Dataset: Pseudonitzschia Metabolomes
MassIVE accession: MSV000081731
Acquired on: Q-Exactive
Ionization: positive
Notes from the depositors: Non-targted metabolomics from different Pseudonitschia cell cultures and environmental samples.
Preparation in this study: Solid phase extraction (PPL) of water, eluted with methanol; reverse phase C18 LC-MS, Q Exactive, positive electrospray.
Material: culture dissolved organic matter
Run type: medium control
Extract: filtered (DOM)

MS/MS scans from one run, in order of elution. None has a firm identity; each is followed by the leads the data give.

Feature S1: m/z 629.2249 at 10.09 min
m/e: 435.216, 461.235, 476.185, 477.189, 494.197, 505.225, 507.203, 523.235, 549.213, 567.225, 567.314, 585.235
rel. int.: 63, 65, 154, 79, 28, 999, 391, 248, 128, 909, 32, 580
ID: Formula: undetermined. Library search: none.

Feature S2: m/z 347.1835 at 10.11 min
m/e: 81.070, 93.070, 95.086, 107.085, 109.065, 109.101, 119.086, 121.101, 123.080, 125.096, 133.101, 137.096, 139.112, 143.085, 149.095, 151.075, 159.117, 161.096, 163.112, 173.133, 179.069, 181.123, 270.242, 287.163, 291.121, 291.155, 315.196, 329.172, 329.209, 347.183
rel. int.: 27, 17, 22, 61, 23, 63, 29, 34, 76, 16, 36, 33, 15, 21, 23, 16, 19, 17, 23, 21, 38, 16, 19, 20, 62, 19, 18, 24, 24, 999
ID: Fragments with one fitting formula: 173.133 C13H17+, 163.112 C11H15O+, 159.117 C12H15+, 143.085 C11H11+, 139.112 C9H15O+, 137.096 C9H13O+, 133.101 C10H13+, 125.096 C8H13O+, 123.080 C8H11O+, 121.101 C9H13+, 119.086 C9H11+, 109.101 C8H13+, 109.065 C7H9O+, 107.085 C8H11+, 95.086 C7H11+, 93.070 C7H9+, 81.070 C6H9+. Formula: undetermined. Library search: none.

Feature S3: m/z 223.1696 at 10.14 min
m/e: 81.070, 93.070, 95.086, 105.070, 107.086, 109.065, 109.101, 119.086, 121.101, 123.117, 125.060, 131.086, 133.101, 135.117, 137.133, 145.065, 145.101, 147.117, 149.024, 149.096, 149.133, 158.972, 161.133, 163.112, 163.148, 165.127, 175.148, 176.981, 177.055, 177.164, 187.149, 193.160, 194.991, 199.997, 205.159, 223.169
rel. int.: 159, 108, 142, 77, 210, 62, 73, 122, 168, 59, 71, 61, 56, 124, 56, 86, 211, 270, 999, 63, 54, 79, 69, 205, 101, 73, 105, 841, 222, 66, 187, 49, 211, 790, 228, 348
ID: Fragments with one fitting formula: 165.127 C11H17O+, 163.148 C12H19+, 163.112 C11H15O+, 161.133 C12H17+, 149.133 C11H17+, 149.096 C10H13O+, 147.117 C11H15+, 137.133 C10H17+, 135.117 C10H15+, 133.101 C10H13+, 125.060 C7H9O2+, 123.117 C9H15+, 121.101 C9H13+, 119.086 C9H11+, 109.101 C8H13+, 109.065 C7H9O+, 107.086 C8H11+, 105.070 C8H9+, 95.086 C7H11+, 93.070 C7H9+, 81.070 C6H9+. Formula: undetermined. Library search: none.

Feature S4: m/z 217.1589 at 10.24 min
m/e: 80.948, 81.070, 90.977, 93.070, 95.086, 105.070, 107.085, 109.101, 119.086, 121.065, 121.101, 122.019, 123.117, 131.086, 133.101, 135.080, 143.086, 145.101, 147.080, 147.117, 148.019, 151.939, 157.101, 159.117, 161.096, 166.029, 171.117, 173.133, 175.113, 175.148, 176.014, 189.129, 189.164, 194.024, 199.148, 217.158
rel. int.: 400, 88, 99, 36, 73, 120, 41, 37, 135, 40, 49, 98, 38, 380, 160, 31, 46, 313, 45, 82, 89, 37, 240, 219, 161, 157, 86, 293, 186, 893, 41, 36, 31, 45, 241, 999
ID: Fragments with one fitting formula: 173.133 C13H17+, 171.117 C13H15+, 159.117 C12H15+, 157.101 C12H13+, 147.117 C11H15+, 145.101 C11H13+, 143.086 C11H11+, 133.101 C10H13+, 131.086 C10H11+, 121.101 C9H13+, 119.086 C9H11+, 105.070 C8H9+, 95.086 C7H11+, 81.070 C6H9+. Formula: undetermined. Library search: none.

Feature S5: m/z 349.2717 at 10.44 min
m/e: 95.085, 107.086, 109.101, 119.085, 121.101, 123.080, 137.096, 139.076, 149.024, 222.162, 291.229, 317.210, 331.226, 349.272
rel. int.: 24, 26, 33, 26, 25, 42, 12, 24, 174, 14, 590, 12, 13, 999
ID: Fragments with one fitting formula: 109.101 C8H13+. Formula: undetermined. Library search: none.

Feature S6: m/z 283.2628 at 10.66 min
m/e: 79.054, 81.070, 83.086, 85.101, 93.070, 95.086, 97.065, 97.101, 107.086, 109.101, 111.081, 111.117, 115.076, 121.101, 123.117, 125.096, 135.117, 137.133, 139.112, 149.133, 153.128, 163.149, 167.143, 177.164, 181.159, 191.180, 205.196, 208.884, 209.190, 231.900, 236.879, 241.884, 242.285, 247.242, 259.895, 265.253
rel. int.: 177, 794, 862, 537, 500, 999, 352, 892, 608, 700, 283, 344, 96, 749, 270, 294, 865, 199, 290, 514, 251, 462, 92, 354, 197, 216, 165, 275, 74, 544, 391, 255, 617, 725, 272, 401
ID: Fragments with one fitting formula: 153.128 C10H17O+, 139.112 C9H15O+, 137.133 C10H17+, 125.096 C8H13O+, 123.117 C9H15+, 115.076 C6H11O2+, 111.117 C8H15+, 111.081 C7H11O+, 109.101 C8H13+, 97.101 C7H13+, 97.065 C6H9O+, 95.086 C7H11+, 85.101 C6H13+, 83.086 C6H11+, 81.070 C6H9+, 79.054 C6H7+. Formula: undetermined. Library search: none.

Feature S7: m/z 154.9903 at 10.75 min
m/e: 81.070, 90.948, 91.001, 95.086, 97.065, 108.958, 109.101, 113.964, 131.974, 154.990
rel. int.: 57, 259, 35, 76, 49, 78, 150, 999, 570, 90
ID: Likely iron adduct ion: FeC4H7N2O+.

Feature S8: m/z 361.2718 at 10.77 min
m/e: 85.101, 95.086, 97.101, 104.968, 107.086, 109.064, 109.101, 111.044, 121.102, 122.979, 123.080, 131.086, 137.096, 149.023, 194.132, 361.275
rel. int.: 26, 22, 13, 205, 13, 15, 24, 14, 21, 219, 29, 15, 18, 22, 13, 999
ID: Fragments with one fitting formula: 131.086 C10H11+, 121.102 C9H13+, 109.101 C8H13+, 107.086 C8H11+, 97.101 C7H13+, 95.086 C7H11+, 85.101 C6H13+. Formula: undetermined. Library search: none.

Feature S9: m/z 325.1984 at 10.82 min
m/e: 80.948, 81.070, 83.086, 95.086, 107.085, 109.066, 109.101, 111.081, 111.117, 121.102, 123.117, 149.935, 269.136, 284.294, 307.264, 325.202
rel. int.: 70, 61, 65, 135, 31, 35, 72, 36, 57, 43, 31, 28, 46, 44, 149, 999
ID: Fragments with one fitting formula: 123.117 C9H15+, 111.117 C8H15+, 111.081 C7H11O+, 109.101 C8H13+, 107.085 C8H11+, 95.086 C7H11+, 83.086 C6H11+, 81.070 C6H9+. Formula: undetermined. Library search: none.

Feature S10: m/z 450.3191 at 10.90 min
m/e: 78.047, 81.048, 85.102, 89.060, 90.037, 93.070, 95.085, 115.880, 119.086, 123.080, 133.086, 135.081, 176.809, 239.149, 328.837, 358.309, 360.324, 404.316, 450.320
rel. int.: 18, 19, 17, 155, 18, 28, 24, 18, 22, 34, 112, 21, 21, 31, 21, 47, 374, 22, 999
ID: Fragments with one fitting formula: 135.081 C9H11O+, 133.086 C6H13O3+, 119.086 C9H11+, 95.085 C7H11+, 93.070 C7H9+, 89.060 C4H9O2+. Formula: undetermined. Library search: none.

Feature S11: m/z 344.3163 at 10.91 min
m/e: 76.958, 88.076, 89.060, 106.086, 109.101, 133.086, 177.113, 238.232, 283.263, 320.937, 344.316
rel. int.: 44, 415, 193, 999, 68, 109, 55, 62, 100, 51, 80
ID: Fragments with one fitting formula: 133.086 C6H13O3+, 109.101 C8H13+, 106.086 C4H12NO2+, 89.060 C4H9O2+, 88.076 C4H10NO+. Formula: undetermined. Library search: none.

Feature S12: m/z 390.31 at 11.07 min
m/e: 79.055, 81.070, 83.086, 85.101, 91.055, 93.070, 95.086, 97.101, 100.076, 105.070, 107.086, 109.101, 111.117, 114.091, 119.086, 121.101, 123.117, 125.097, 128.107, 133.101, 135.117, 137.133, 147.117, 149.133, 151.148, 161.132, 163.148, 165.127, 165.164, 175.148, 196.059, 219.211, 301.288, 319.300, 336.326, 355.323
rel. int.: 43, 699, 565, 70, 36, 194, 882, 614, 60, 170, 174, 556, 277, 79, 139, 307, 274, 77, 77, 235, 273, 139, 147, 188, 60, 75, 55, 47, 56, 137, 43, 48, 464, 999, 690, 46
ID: Fragments with one fitting formula: 165.164 C12H21+, 163.148 C12H19+, 161.132 C12H17+, 151.148 C11H19+, 149.133 C11H17+, 147.117 C11H15+, 137.133 C10H17+, 135.117 C10H15+, 133.101 C10H13+, 128.107 C7H14NO+, 125.097 C8H13O+, 123.117 C9H15+, 121.101 C9H13+, 119.086 C9H11+, 114.091 C6H12NO+, 111.117 C8H15+, 109.101 C8H13+, 107.086 C8H11+, 105.070 C8H9+, 100.076 C5H10NO+, 97.101 C7H13+, 95.086 C7H11+, 93.070 C7H9+, 85.101 C6H13+, 83.086 C6H11+, 81.070 C6H9+. Formula: undetermined. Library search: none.

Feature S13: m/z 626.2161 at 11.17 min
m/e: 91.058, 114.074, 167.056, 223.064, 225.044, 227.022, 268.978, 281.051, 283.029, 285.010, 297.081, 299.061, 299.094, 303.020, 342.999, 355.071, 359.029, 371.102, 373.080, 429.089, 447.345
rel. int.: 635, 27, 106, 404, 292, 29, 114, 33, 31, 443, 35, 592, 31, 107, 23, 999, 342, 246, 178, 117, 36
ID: Likely siloxane background ion.

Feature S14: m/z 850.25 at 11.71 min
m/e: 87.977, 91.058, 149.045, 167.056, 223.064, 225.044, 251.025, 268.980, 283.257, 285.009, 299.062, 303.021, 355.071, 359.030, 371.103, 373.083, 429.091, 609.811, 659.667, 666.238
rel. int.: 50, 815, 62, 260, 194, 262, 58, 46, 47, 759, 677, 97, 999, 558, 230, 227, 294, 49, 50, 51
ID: Likely siloxane background ion.

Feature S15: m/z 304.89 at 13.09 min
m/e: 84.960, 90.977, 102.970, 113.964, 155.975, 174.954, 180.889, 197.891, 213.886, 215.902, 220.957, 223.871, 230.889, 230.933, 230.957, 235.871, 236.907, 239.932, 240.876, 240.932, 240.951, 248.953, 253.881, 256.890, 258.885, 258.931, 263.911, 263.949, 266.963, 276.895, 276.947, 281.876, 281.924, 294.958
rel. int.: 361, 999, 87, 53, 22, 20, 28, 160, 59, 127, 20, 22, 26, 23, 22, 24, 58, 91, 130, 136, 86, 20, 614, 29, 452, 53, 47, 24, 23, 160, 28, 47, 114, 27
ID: Likely inorganic or metal-containing ion.

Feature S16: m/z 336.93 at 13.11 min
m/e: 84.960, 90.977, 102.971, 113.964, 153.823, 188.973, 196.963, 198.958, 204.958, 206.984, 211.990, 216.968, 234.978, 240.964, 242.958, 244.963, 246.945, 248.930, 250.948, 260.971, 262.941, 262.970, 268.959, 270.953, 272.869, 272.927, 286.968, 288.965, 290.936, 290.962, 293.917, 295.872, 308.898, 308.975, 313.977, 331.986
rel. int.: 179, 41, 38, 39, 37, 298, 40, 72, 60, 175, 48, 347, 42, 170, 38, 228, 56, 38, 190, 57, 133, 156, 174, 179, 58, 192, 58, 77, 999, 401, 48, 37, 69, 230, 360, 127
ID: Likely inorganic or metal-containing ion.
